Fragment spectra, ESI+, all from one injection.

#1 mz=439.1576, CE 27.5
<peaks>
58.066: 1
82.039: 1
83.011: 1 C2H4NaO2+
95.011: 2 C3H4NaO2+
96.019: 1
113.021: 3 C3H6NaO3+
126.029: 1
129.013: 1
185.042: 5 C6H10NaO5+
201.037: 1 C6H10NaO6+
202.061: 6 C10H11NaO3+•
220.060: 1
222.857: 1
439.158: 100 C19H28NaO10+ precursor
</peaks>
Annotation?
[M+Na]+ of C19H28O10; a weak lead is COc1cc(C=CCO)ccc1OC(CO)COC1OC(CO)C(O)C(O)C1O or something close to it.
Structure candidates for C19H28O10 [M+Na]+, most likely first: 40% COc1cc(C=CCO)ccc1OC(CO)COC1OC(CO)C(O)C(O)C1O | 60% not listed

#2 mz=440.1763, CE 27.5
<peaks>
69.034: 19 C4H5O+
81.034: 24 C5H5O+
85.029: 22 C4H5O2+
97.029: 27 C5H5O2+
99.045: 56 C5H7O2+
108.045: 24 C6H6NO+
126.055: 24 C6H8NO2+
138.055: 25 C7H8NO2+
144.066: 26 C6H10NO3+
162.076: 20 C6H12NO4+
174.076: 21 C7H12NO4+
270.097: 19
288.107: 27 C12H18NO7+
306.118: 18 C12H20NO8+
386.146: 26 C17H24NO9+ (loss of 3 H2O)
404.155: 74 C17H26NO10+ (loss of 2 H2O)
422.166: 95 C17H28NO11+ (loss of H2O)
440.175: 100 C17H30NO12+ precursor
</peaks>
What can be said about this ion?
Ion C17H30NO12+, likely [M+H]+ of C17H29NO12; structure open.

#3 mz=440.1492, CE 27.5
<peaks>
292.097: 4
320.092: 100 C19H14NO4+
440.152: 5 C27H22NO5+ precursor
</peaks>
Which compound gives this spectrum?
Tentative composition C27H22NO5+.

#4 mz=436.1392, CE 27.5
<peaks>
292.096: 3 C18H14NO3+
320.092: 27 C19H14NO4+
321.099: 9 C19H15NO4+•
322.103: 4
335.077: 3
336.123: 14 C20H18NO4+
338.137: 7
344.091: 4 C21H14NO4+ (loss of C3H8O3)
348.087: 15 C20H14NO5+ (loss of C4H8O2)
350.103: 6 C20H16NO5+ (loss of C4H6O2)
358.106: 3
360.123: 6 C22H18NO4+ (loss of C2H4O3)
362.102: 42 C21H16NO5+ (loss of C3H6O2)
376.117: 6 C22H18NO5+ (loss of C2H4O2)
390.136: 5
404.113: 9 C23H18NO6+ (loss of CH4O)
406.092: 9 C22H16NO7+ (loss of C2H6)
436.138: 100 C24H22NO7+ precursor
</peaks>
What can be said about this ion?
Ion C24H22NO7+, likely [M+H]+ of C24H21NO7; structure open.

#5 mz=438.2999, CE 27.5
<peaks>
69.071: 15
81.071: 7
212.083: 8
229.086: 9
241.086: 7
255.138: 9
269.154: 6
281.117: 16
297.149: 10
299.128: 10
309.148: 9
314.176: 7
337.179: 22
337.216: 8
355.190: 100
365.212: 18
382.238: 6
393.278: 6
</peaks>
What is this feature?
By mass alone: 81.071 C6H9+, 69.071 C5H9+. Formula: undetermined. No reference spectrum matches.

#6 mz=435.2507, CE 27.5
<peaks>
55.055: 11 C4H7+
57.035: 10 C3H5O+
67.055: 33 C5H7+
69.071: 24 C5H9+
79.055: 7 C6H7+
81.071: 42 C6H9+
83.086: 15 C6H11+
93.070: 12 C7H9+
95.086: 40 C7H11+
97.102: 10 C7H13+
98.985: 46 H4O4P+
107.086: 9 C8H11+
109.102: 23 C8H13+
121.101: 9 C9H13+
155.011: 18 C3H8O5P+
173.021: 9 C3H10O6P+
263.237: 25 C18H31O+
337.273: 100 C21H37O3+ (loss of H3PO4)
</peaks>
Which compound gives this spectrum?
A weak lead: LPA 18:2, C21H39O7P, [M+H]+.

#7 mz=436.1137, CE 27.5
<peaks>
107.049: 7 C7H7O+
293.068: 1
305.091: 2 C18H13N2O3+
306.076: 7 C18H12NO4+
321.087: 16 C18H13N2O4+
322.071: 5 C18H12NO5+
331.107: 5 C20H15N2O3+
332.077: 1
333.087: 16 C19H13N2O4+
346.094: 4 C20H14N2O4+•
347.066: 2 C19H11N2O5+ (loss of C3H7NO2)
347.103: 23 C20H15N2O4+ (loss of C2H3NO3)
358.095: 3
373.083: 4 C21H13N2O5+ (loss of CH5NO2)
374.089: 4 C21H14N2O5+•
375.097: 35 C21H15N2O5+ (loss of CH3NO2)
419.087: 26 C22H15N2O7+ (loss of NH3)
436.113: 100 C22H18N3O7+ precursor
</peaks>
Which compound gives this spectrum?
Tentative composition C22H18N3O7+.

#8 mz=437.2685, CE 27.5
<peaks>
55.055: 9 C4H7+
67.055: 18 C5H7+
69.071: 41 C5H9+
81.071: 23 C6H9+
83.086: 11 C6H11+
95.086: 23 C7H11+
109.102: 45 C8H13+
123.117: 15 C9H15+
253.123: 16 C17H17O2+
267.138: 11 C18H19O2+
281.154: 10 C19H21O2+
311.127: 11 C19H19O4+
313.143: 11 C19H21O4+
353.174: 14 C22H25O4+ (loss of C6H12)
381.205: 20 C24H29O4+ (loss of C4H8)
391.265: 16 C27H35O2+ (loss of CH2O2)
422.242: 20
437.268: 100 C28H37O4+ precursor
</peaks>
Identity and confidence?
Ion C28H37O4+, likely [M+H]+ of C28H36O4; structure open.
Structure candidates for C28H36O4 [M+H]+, most likely first: 7% Cc1c(O)c(O)cc2c3c(ccc12)C1(C)CCC2(C)CCC(C)(C(=O)O)CC2C1(C)CC3 | 6% C=c1c(O)c(O)cc2c1=CC=C1C2(C)CCC2C3CC(C)(C(=O)O)CCC3(C)CCC12C | 5% Aspersteroid A, CC(C=CC(C)C1CCC2=C3C(=O)C=C4C(=O)C=CCC4(C)C3CCC21C)C(C)C(=O)O | 82% not listed

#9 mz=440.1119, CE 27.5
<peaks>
121.029: 5 C7H5O2+
159.044: 1 C10H7O2+
175.039: 1 C10H7O3+
177.054: 1 C10H9O3+
192.066: 2 C10H10NO3+
203.034: 1 C11H7O4+
290.081: 3 C18H12NO3+
292.097: 7 C18H14NO3+
318.076: 6 C19H12NO4+
319.083: 2 C19H13NO4+•
320.090: 6
334.109: 4
382.107: 1 C24H16NO4+ (loss of C2H2O2)
394.107: 1 C25H16NO4+ (loss of CH2O2)
410.102: 1 C25H16NO5+ (loss of CH2O)
412.119: 4 C25H18NO5+ (loss of CO)
422.087: 1
440.112: 100 C26H18NO6+ precursor
</peaks>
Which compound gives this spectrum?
Tentative composition C26H18NO6+.

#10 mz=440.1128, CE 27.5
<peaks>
121.029: 5 C7H5O2+
277.074: 1
290.079: 2
292.097: 7 C18H14NO3+
318.077: 5 C19H12NO4+
319.082: 1
320.092: 6 C19H14NO4+
334.070: 1 C19H12NO5+
382.106: 1 C24H16NO4+ (loss of C2H2O2)
396.084: 1
410.103: 1 C25H16NO5+ (loss of CH2O)
412.119: 3 C25H18NO5+ (loss of CO)
422.125: 1
438.097: 1
440.113: 100 C26H18NO6+ precursor
</peaks>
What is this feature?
Tentative composition C26H18NO6+.

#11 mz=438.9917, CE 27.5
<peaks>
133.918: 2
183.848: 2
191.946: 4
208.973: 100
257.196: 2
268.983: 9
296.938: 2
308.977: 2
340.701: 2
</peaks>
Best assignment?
Likely inorganic or metal-containing ion.

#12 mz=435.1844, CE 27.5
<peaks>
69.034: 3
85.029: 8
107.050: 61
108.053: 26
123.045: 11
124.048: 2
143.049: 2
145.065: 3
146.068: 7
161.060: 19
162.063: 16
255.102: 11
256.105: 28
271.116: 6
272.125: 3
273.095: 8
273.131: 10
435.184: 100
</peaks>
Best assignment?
Neutral losses: C6H10O5 to 273.131. By mass alone: 123.045 C7H7O2+, 107.050 C7H7O+, 85.029 C4H5O2+. Formula: undetermined. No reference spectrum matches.

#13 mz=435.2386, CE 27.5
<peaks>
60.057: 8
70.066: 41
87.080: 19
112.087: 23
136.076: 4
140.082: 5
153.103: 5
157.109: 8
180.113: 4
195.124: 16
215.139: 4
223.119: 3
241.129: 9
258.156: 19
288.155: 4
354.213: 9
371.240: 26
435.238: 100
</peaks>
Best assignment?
By mass alone: 157.109 C6H13N4O+, 153.103 C8H13N2O+, 140.082 C6H10N3O+, 136.076 C8H10NO+. Formula: undetermined. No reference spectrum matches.

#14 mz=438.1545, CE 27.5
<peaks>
58.066: 3 C3H8N+
177.056: 1
193.086: 6 C11H13O3+
211.096: 6 C11H15O4+
239.095: 4
253.109: 15 C16H15NO2+•
271.084: 1
280.097: 23 C17H14NO3+
281.105: 42 C17H15NO3+•
308.094: 1
320.095: 1
322.104: 3
348.124: 2 C21H18NO4+ (loss of C3H6O3)
350.139: 1
392.112: 10 C22H18NO6+ (loss of C2H6O)
394.130: 4 C22H20NO6+ (loss of C2H4O)
420.145: 1
438.157: 100 C24H24NO7+ precursor
</peaks>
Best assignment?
Tentative composition C24H24NO7+.

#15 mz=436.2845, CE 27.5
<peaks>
69.071: 32 C5H9+
81.071: 23 C6H9+
107.086: 19 C8H11+
227.107: 30 C15H15O2+
241.122: 23 C16H17O2+
253.122: 20 C17H17O2+
267.101: 22 C17H15O3+
281.117: 25 C18H17O3+
293.117: 19 C19H17O3+
295.135: 25
321.148: 23 C21H21O3+
323.201: 70 C22H27O2+
335.200: 34 C23H27O2+
363.195: 85 C24H27O3+ (loss of C4H11N)
368.222: 44 C23H30NO3+ (loss of C5H8)
380.222: 100 C24H30NO3+ (loss of C4H8)
391.263: 19 C27H35O2+ (loss of CH3NO)
436.289: 35 C28H38NO3+ precursor
</peaks>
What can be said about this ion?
Tentative composition C28H38NO3+.

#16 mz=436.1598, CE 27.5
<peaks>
176.071: 100 C10H10NO2+
285.074: 4
436.159: 19 C21H26NO9+ precursor
</peaks>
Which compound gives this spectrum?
Tentative composition C21H26NO9+.

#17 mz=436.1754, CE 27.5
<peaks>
131.050: 5 C9H7O+
143.086: 2 C11H11+
149.060: 4 C9H9O2+
161.060: 9 C10H9O2+
165.091: 8 C10H13O2+
172.089: 6 C12H12O+•
173.060: 2 C11H9O2+
176.071: 5 C10H10NO2+
188.084: 23 C12H12O2+•
189.054: 15 C11H9O3+
203.107: 32 C13H15O2+
204.066: 45 C11H10NO3+
206.082: 17 C11H12NO3+
217.050: 4 C12H9O4+
234.077: 4 C12H12NO4+
320.092: 10 C19H14NO4+
336.123: 11 C20H18NO4+
436.176: 100 C25H26NO6+ precursor
</peaks>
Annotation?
Ion C25H26NO6+, likely [M+H]+ of C25H25NO6; structure open.

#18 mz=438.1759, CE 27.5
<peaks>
167.070: 3
178.086: 100 C10H12NO2+
438.176: 29 C21H28NO9+ precursor
</peaks>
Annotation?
Tentative composition C21H28NO9+.

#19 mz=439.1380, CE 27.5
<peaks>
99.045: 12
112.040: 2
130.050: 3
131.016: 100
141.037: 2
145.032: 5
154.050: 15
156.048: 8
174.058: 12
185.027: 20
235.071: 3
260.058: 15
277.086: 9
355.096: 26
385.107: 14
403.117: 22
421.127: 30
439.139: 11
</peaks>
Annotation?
Neutral losses: H2O to 421.127, 2 H2O to 403.117, 3 H2O to 385.107. Tentative formulas, best first: C16H27N2O10S+ 0.85. The first would be C16H26N2O10S as [M+H]+. Assuming C16H27N2O10S+: fragment formulas: 421.127 C16H25N2O9S+, 403.117 C16H23N2O8S+, 385.107 C16H21N2O7S+, 355.096 C15H19N2O6S+, 277.086 C10H17N2O5S+, 260.058 C10H14NO5S+, 185.027 C8H9O3S+, 174.058 C7H12NO2S+, 156.048 C7H10NOS+, 154.050 C7H8NO3+, 145.032 C6H9O2S+, 131.016 C5H7O2S+, 99.045 C5H7O2+. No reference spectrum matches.

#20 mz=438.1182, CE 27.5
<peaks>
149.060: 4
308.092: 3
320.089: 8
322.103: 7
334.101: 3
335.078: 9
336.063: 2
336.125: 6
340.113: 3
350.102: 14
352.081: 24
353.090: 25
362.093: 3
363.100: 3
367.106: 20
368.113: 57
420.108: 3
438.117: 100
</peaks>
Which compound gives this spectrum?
Tentative formulas, best first: C15H24N3O10S+ 0.11. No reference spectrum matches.

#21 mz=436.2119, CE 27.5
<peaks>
306.079: 4
308.093: 2 C18H14NO4+
319.120: 3 C20H17NO3+•
322.108: 8 C19H16NO4+
323.116: 4 C19H17NO4+•
332.130: 2
336.125: 5
337.131: 6 C20H19NO4+•
338.102: 2 C19H16NO5+ (loss of C7H14)
350.102: 17 C20H16NO5+ (loss of C6H14)
350.140: 3 C21H20NO4+ (loss of C5H10O)
364.117: 24 C21H18NO5+ (loss of C5H12)
376.192: 4 C24H26NO3+ (loss of C2H4O2)
378.133: 12 C22H20NO5+ (loss of C4H10)
404.186: 9 C25H26NO4+ (loss of CH4O)
406.164: 9 C24H24NO5+ (loss of C2H6)
421.191: 9
436.213: 100 C26H30NO5+ precursor
</peaks>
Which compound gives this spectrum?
Ion C26H30NO5+, likely [M]+ of C26H30NO5; structure open. Class: Isoquinolines and derivatives.
Structure candidates for C26H30NO5 [M]+, most likely first: 8% CCCCCC(=O)c1c2[n+](cc3c(OC)c(OC)ccc13)CCc1cc(O)c(OC)cc1-2 (in silico) | 5% CCCCC(=O)c1c2[n+](cc3c(OC)c(OC)ccc13)CCc1cc(OC)c(OC)cc1-2 | 87% not listed

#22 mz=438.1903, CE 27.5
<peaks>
292.096: 3
320.091: 9 C19H14NO4+
321.098: 9
322.098: 4
336.123: 100 C20H18NO4+
438.191: 30 C25H28NO6+ precursor
</peaks>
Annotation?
Tentative composition C25H28NO6+.

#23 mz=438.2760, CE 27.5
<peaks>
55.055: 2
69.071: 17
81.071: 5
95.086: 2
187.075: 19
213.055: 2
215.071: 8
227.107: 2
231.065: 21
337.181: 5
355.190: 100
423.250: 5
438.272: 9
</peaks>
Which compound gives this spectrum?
Tentative formulas, best first: C24H41NO4P+ 0.49. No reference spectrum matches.

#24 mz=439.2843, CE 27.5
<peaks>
69.071: 11 C5H9+
81.071: 11 C6H9+
185.096: 4
199.075: 8 C13H11O2+
201.092: 12
213.091: 13 C14H13O2+
215.107: 24 C14H15O2+
227.107: 8 C15H15O2+
241.086: 12 C15H13O3+
255.137: 19 C17H19O2+
269.153: 18 C18H21O2+
297.148: 10 C19H21O3+
299.128: 9 C18H19O4+
300.130: 15
315.159: 100 C19H23O4+
337.217: 6 C23H29O2+
424.256: 57
439.283: 44 C28H39O4+ precursor
</peaks>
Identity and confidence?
Ion C28H39O4+, likely [M+H]+ of C28H38O4; structure open.

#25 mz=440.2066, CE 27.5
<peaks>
58.066: 96 C3H8N+
235.077: 2
263.073: 2
265.087: 6
281.080: 20 C17H13O4+
294.114: 5 C18H16NO3+
296.104: 35 C18H16O4+•
297.114: 6 C18H17O4+
308.093: 4
322.108: 7 C19H16NO4+
323.115: 22 C19H17NO4+•
338.138: 71 C20H20NO4+
341.162: 17 C20H23NO4+•
342.172: 6
440.209: 100 C25H30NO6+ precursor
</peaks>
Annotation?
Tentative composition C25H30NO6+.

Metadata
Organism listed for the study: Coptis chinensis
Acquired on: Q Exactive
Title: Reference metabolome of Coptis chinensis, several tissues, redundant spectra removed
